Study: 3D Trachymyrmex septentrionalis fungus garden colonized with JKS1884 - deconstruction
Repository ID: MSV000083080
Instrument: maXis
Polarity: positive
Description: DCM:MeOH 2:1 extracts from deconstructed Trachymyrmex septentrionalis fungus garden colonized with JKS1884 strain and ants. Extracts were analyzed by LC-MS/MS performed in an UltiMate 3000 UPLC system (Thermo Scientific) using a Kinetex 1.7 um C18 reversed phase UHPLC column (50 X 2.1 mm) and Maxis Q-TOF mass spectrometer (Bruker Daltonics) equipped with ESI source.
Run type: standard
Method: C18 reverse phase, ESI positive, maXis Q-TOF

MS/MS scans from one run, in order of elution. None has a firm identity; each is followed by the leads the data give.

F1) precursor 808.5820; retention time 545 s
- 109.103	5
- 146.981	100 (C2H5NaO4P+)
- 153.130	4
- 164.994	3
- 177.176	5
- 184.076	22 (C12H10NO+)
- 185.074	3
- 190.907	3
- 207.997	58
- 259.209	6
- 345.140	3
- 346.229	3
- 603.528	29
- 604.540	15
- 605.547	7 (C37H74NaO4+)
- 625.425	4
- 625.516	46
- 626.523	23 (C35H74NNaO4P+)
- 627.535	10
- 749.513	32 (C41H75NaO8P+ (loss of C3H9N))
- 750.520	15 (C41H76NaO8P+•)
- 808.578	36 (C44H84NNaO8P+ (precursor))
ID: The ion is C44H84NNaO8P+. Likely class: Glycerophospholipids.

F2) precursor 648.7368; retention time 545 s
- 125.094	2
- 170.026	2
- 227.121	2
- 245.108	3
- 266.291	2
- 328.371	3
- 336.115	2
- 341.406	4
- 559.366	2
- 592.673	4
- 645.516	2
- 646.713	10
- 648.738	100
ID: Best ion formula, uncertain: C45H94N+. This scan alone may not settle the call.

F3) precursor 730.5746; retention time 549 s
- 123.118	6
- 125.093	5
- 135.118	5
- 141.163	9 (C10H21+)
- 151.149	7 (C11H19+)
- 169.193	9
- 175.146	6
- 183.204	5
- 184.076	34 (C12H10NO+)
- 253.286	6
- 263.234	6
- 306.281	8 (C20H36NO+)
- 337.270	25
- 338.276	15
- 350.345	6
- 425.302	7 (C21H46O6P+)
- 469.361	5
- 502.354	6
- 529.493	5
- 589.560	100
- 590.560	30
- 591.540	11
ID: The ion is C41H81NO7P+. Likely class: Glycerophospholipids. This scan alone may not settle the call.

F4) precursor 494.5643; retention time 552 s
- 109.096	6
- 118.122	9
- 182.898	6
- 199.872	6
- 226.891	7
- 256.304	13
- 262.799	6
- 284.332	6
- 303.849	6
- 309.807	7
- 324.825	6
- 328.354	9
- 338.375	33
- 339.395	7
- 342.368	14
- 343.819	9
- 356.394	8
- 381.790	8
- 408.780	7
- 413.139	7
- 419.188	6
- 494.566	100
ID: Best ion formula, uncertain: C34H72N+.

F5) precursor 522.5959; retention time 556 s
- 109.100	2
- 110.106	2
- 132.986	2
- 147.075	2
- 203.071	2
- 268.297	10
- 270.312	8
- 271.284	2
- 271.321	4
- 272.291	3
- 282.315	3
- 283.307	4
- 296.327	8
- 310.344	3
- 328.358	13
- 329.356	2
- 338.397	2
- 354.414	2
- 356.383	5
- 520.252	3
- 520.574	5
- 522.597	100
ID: Best ion formula, uncertain: C36H76N+.

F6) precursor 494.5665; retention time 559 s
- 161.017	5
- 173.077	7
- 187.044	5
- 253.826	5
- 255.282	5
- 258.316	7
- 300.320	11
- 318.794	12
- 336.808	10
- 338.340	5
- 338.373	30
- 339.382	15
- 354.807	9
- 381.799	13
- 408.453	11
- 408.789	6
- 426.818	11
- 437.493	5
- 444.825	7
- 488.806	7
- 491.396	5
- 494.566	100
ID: Best ion formula, uncertain: C34H72N+. This scan alone may not settle the call.

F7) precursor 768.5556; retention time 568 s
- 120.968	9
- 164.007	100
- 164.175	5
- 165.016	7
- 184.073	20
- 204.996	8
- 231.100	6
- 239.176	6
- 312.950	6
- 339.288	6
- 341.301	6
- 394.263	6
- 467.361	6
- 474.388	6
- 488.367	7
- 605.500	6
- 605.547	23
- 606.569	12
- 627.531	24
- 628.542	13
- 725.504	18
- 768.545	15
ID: Best ion formula, uncertain: C43H79NO8P+.

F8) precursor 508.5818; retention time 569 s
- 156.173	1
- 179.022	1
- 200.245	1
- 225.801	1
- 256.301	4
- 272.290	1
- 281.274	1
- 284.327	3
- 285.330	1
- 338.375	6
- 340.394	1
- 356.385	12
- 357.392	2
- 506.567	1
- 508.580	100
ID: The ion is C35H74N+. This scan alone may not settle the call.
